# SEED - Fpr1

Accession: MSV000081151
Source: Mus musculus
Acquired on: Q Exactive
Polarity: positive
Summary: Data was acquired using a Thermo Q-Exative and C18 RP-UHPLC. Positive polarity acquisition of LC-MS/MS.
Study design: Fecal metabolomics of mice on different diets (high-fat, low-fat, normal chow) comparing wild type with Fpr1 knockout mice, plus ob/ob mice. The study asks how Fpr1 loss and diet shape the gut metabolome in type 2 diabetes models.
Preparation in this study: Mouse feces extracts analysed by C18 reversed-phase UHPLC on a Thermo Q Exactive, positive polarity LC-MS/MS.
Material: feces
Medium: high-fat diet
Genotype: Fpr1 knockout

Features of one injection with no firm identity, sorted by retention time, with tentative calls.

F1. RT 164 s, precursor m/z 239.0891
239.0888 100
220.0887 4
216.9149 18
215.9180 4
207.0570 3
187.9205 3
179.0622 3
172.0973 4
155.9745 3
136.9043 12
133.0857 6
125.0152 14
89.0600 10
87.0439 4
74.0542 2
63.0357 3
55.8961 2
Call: The ion is C10H16NaO5+. This ion alone may not settle the call.

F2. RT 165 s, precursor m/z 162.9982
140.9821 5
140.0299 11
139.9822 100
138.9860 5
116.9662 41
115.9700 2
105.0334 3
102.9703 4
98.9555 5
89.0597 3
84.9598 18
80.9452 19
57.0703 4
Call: Likely inorganic or metal-containing ion.

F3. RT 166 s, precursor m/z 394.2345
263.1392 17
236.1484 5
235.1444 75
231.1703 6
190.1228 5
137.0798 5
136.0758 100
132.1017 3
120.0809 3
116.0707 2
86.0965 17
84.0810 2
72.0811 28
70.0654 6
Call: Tentatively Tyr-Val-Ile, CCC(C)C(NC(=O)C(NC(=O)C(N)Cc1ccc(O)cc1)C(C)C)C(=O)O or a related isomer (C20H31N3O5, [M+H]+).
Chance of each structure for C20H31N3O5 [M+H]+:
  Tyr-Val-Leu, CC(C)CC(NC(=O)C(NC(=O)C(N)Cc1ccc(O)cc1)C(C)C)C(=O)O, p=11%
  Tyr-Val-Ile, CCC(C)C(NC(=O)C(NC(=O)C(N)Cc1ccc(O)cc1)C(C)C)C(=O)O, p=7%
  none of these, p=82%
Annotated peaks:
  263.1392 C14H19N2O3+ (loss of C6H13NO2)
  235.1444 C13H19N2O2+ (loss of C7H13NO3)
  231.1703 C11H23N2O3+ (loss of C9H9NO2)
  190.1228 C12H16NO+
  136.0758 C8H10NO+
  86.0965 C5H12N+
  72.0811 C4H10N+
  70.0654 C4H8N+
